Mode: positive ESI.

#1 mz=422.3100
strong (>30%): 67.055 [C5H7+] 71.086 [C5H11+] 81.070 [C6H9+] 93.070 [C7H9+] 95.086 [C7H11+] 97.101 [C7H13+] 99.080 [C6H11O+] 109.101 [C8H13+] 123.117 [C9H15+] 125.096 [C8H13O+] 149.133 [C11H17+] 159.117 [C12H15+] 161.133 [C12H17+] 173.117 [C9H17O3+] 189.112 [C9H17O4+] 195.138 [C12H19O2+] 277.216 [C18H29O2+] 351.232 369.242 387.253
medium (5-30%): 83.086 [C6H11+] 103.039 [C4H7O3+] 107.086 [C8H11+] 119.085 [C9H11+] 121.101 133.101 [C10H13+] 135.117 [C10H15+] 141.127 [C9H17O+] 151.112 [C10H15O+] 155.107 [C9H15O2+] 177.127 [C12H17O+] 179.143 [C12H19O+] 213.148 [C12H21O3+] 215.164 [C12H23O3+] 278.219 295.226 [C18H31O3+]
What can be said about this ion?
Likely the lipid MG 18:1;O3 (C21H40O7, [M+NH4]+). Retention time: 3.7 min.

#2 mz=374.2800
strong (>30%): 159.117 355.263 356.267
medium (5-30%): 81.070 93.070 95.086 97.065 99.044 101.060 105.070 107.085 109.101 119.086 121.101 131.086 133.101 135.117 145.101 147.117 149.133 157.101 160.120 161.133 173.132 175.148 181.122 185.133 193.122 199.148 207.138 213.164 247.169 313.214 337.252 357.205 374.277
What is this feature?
Small ions: 173.132 C13H17+, 161.133 C12H17+, 159.117 C12H15+, 157.101 C12H13+, 149.133 C11H17+, 147.117 C11H15+, 145.101 C11H13+, 135.117 C10H15+, 133.101 C10H13+, 131.086 C10H11+, 119.086 C9H11+, 109.101 C8H13+, 107.085 C8H11+, 105.070 C8H9+, 95.086 C7H11+, 93.070 C7H9+, 81.070 C6H9+. Retention time: 3.7 min.

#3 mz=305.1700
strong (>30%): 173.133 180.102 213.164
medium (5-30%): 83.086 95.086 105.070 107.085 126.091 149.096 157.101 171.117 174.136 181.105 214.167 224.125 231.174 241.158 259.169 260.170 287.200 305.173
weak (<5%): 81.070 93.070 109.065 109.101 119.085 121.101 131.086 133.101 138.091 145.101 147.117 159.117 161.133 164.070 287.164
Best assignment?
Small ions: 173.133 C13H17+, 171.117 C13H15+, 157.101 C12H13+, 107.085 C8H11+, 105.070 C8H9+, 95.086 C7H11+, 83.086 C6H11+. Retention time: 3.6 min.

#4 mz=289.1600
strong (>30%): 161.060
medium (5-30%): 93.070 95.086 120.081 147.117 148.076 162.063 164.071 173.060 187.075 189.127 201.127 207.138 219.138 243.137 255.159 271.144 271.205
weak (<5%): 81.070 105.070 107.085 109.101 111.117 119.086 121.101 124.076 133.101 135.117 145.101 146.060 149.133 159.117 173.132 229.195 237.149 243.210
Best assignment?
Small ions: 95.086 C7H11+, 93.070 C7H9+. Retention time: 3.7 min.

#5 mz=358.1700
strong (>30%): 122.027 [C3H8NO2S+] 135.117 [C10H15+] 164.038 [C5H10NO3S+]
medium (5-30%): 76.022 [C2H6NS+] 81.070 [C6H9+] 93.070 [C7H9+] 95.086 [C7H11+] 107.086 [C8H11+] 118.032 [C4H8NOS+] 130.050 [C5H8NO3+] 133.101 [C10H13+] 139.075 [C8H11O2+] 146.027 [C5H8NO2S+] 149.132 [C11H17+] 159.117 [C12H15+] 177.127 [C12H17O+] 195.138 [C12H19O2+]
weak (<5%): 69.070 79.054 84.044 105.070 109.101 119.086 121.065 121.101 123.031 135.081 136.120 165.041 178.131 196.141 317.106 323.185 335.116
Identity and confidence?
Ion C17H28NO5S+, likely [M+H]+ of C17H27NO5S; structure open. Likely class: Carboxylic acids and derivatives. Retention time: 3.7 min.

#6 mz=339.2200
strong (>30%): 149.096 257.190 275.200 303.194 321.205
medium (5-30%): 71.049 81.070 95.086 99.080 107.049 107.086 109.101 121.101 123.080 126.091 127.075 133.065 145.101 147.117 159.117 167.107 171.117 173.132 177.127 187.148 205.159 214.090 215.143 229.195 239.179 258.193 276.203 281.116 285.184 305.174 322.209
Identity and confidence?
Small ions: 173.132 C13H17+, 159.117 C12H15+, 147.117 C11H15+, 145.101 C11H13+, 109.101 C8H13+, 107.086 C8H11+, 95.086 C7H11+, 81.070 C6H9+. Retention time: 3.7 min.

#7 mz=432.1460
strong (>30%): 146.027 [C5H8NO2S+] 432.145 [precursor]
medium (5-30%): 69.070 [C5H9+] 81.070 [C6H9+] 83.086 [C6H11+] 93.070 [C7H9+] 95.086 [C7H11+] 99.080 [C6H11O+] 105.070 [C8H9+] 107.085 [C8H11+] 109.101 [C8H13+] 119.085 [C9H11+] 121.101 130.050 [C5H8NO3+] 131.086 [C10H11+] 133.101 [C10H13+] 135.117 [C10H15+] 139.112 [C9H15O+] 145.101 [C11H13+] 147.117 [C11H15+] 157.101 [C12H13+] 159.117 [C12H15+] 161.132 [C12H17+] 186.020 242.121 [C12H20NO2S+] 253.195 [C19H25+] 269.115 [C15H18NaO3+] 293.211 299.236 300.126 317.247 344.130 395.296 397.313 413.309 414.230
Identity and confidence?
Best ion formula, uncertain: C20H27NNaO6S+. Another ion of the same compound would help confirm this. Retention time: 3.6 min.

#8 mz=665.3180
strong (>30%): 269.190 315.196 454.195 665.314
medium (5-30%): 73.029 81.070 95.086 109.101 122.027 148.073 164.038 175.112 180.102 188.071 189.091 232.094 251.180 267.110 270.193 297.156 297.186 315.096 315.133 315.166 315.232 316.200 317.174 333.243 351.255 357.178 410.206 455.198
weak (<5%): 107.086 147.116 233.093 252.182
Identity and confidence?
Small ions: 109.101 C8H13+, 95.086 C7H11+, 81.070 C6H9+, 73.029 C3H5O2+. Retention time: 3.8 min.

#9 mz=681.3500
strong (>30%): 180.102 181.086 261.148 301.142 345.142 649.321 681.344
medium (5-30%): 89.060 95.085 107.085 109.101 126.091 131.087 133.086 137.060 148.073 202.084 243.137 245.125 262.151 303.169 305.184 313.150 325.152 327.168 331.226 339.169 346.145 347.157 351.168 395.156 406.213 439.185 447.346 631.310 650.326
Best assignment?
Losses from the precursor: CH4O to 649.321. Small ions: 131.087 C10H11+, 109.101 C8H13+, 107.085 C8H11+, 95.085 C7H11+, 89.060 C4H9O2+. Retention time: 3.7 min.

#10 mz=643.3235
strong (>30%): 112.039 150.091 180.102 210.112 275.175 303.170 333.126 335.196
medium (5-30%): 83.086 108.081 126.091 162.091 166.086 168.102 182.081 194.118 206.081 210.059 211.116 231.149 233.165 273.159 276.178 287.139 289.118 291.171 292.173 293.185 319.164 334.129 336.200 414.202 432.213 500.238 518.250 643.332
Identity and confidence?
Small ions: 112.039 C5H6NO2+, 108.081 C7H10N+, 83.086 C6H11+. Retention time: 3.7 min.

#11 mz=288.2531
strong (>30%): 252.232 [C16H30NO+] 270.242 [C16H32NO2+] 288.253 [precursor]
medium (5-30%): 55.055 [C4H7+] 67.055 [C5H7+] 69.070 [C5H9+] 81.070 [C6H9+] 83.086 [C6H11+] 93.070 [C7H9+] 95.086 [C7H11+] 97.101 [C7H13+] 105.070 [C8H9+] 107.086 [C8H11+] 109.101 [C8H13+] 111.117 [C8H15+] 119.085 [C9H11+] 121.101 123.117 [C9H15+] 131.086 [C10H11+] 133.101 [C10H13+] 135.117 [C10H15+] 147.117 [C11H15+] 159.117 161.133 173.132 241.195 243.174 243.210 253.236 271.246
weak (<5%): 145.101 [C11H13+] 149.132 171.117 185.132 199.148 271.204
What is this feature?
A weak lead: SPB 16:1;O3, C16H33NO3, [M+H]+. Retention time: 3.6 min.

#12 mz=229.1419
strong (>30%): 147.117 [C11H15+] 175.112 [C12H15O+] 193.122 [C12H17O2+] 229.143 [precursor]
medium (5-30%): 67.055 [C5H7+] 69.070 [C5H9+] 81.070 [C6H9+] 91.054 [C7H7+] 95.049 [C6H7O+] 97.065 [C6H9O+] 99.080 [C6H11O+] 105.070 [C8H9+] 109.065 [C7H9O+] 109.101 [C8H13+] 113.060 [C6H9O2+] 119.086 [C9H11+] 121.101 123.117 [C9H15+] 133.101 [C10H13+] 147.080 [C10H11O+] 148.120 149.096 [C10H13O+] 157.101 [C12H13+] 165.127 [C11H17O+] 176.115 178.046 187.051 194.126 196.057 211.132 [C12H19O3+]
weak (<5%): 95.086 [C7H11+] 107.049 [C7H7O+] 107.086 [C8H11+] 129.070 [C10H9+] 131.085 158.105
Annotation?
Likely the lipid FA 12:2;O2 (C12H20O4, [M+H]+). Retention time: 3.7 min.

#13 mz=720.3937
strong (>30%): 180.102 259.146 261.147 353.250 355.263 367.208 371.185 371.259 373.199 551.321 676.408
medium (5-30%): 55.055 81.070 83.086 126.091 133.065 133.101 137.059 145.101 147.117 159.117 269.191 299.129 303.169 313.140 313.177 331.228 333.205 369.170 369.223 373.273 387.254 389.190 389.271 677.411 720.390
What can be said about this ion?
Small ions: 159.117 C12H15+, 147.117 C11H15+, 145.101 C11H13+, 133.101 C10H13+, 83.086 C6H11+, 81.070 C6H9+, 55.055 C4H7+. Ranked ion formulas (unconfirmed): C31H63NO15P+ (96% of fragment height). Retention time: 3.7 min.

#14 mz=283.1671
strong (>30%): 131.086 [C10H11+] 222.140 [C17H18+•] 237.164 [C18H21+] 283.169 [precursor]
medium (5-30%): 81.070 [C6H9+] 93.070 [C7H9+] 95.086 [C7H11+] 107.086 [C8H11+] 119.086 [C9H11+] 132.089 133.101 [C10H13+] 143.085 [C11H11+] 145.101 [C11H13+] 147.117 [C11H15+] 155.086 [C12H11+] 157.101 [C12H13+] 167.085 [C13H11+] 169.101 [C13H13+] 181.101 [C14H13+] 183.117 [C14H15+] 195.117 [C15H15+] 208.124 209.132 [C16H17+] 223.145 238.167 247.169 268.145 [C18H20O2+•]
weak (<5%): 67.055 [C5H7+] 105.070 [C8H9+] 109.101 117.070 [C9H9+] 121.101 151.076 182.106 194.109 223.116
Best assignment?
Ion C19H23O2+, likely [M+H]+ of C19H22O2; structure open. Retention time: 3.7 min.

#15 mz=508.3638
strong (>30%): 100.076 [C5H10NO+]
medium (5-30%): 101.060 [C5H9O2+] 118.086 [C5H12NO2+] 454.332 [C29H44NO3+] 472.342 [C29H46NO4+] 473.346
weak (<5%): 81.070 93.070 95.086 101.079 105.070 107.086 109.101 121.101 133.101 145.101 147.117 159.117 161.133 173.132 180.102 200.128 213.164 319.242 337.252 455.336 490.353
What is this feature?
[M+H]+ of C29H49NO6; a weak lead is Val-CA, CC(C)C(NC(=O)CCC(C)C1CCC2C3C(O)CC4CC(O)CCC4(C)C3CC(O)C12C)C(=O)O or something close to it. Likely class: Steroids and steroid derivatives. Retention time: 3.7 min.

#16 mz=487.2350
strong (>30%): 211.148 [C16H19+] 229.159 [C16H21O+] 335.237 353.248 371.258
medium (5-30%): 81.070 [C6H9+] 93.070 [C7H9+] 95.086 [C7H11+] 105.070 [C8H9+] 107.086 [C8H11+] 109.101 [C8H13+] 119.086 [C9H11+] 121.101 123.081 [C8H11O+] 125.096 [C8H13O+] 133.101 [C10H13+] 137.096 [C9H13O+] 145.101 [C11H13+] 147.117 [C11H15+] 157.101 [C12H13+] 159.117 [C12H15+] 169.101 [C13H13+] 171.117 [C13H15+] 173.133 [C13H17+] 199.148 [C15H19+] 201.164 [C15H21+] 209.133 [C16H17+] 225.164 [C17H21+] 243.174 [C17H23O+] 247.169 [C16H23O2+] 311.200 [C21H27O2+] 317.226 336.240 354.251 372.262 389.270 [C24H37O4+]
What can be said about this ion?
Best ion formula, uncertain: C24H39O8S+. Likely class: Steroids and steroid derivatives. Retention time: 3.6 min.
Structure candidates for C24H38O8S [M+H]+, most likely first: CC(CCC(=O)O)C1CCC2C3C(OS(=O)(=O)O)CC4CC(=O)CCC4(C)C3CC(O)C12C 22%; CC(CCC(=O)O)C1CCC2C3C(O)C=C4CC(OS(=O)(=O)O)CCC4(C)C3CC(O)C12C (in silico) 3%; not listed 75%

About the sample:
Organism or sample type: Rattus norvegicus
Mass spectrometer: Q Exactive
Run details: material: feces
Study: ONR RatStudy
MassIVE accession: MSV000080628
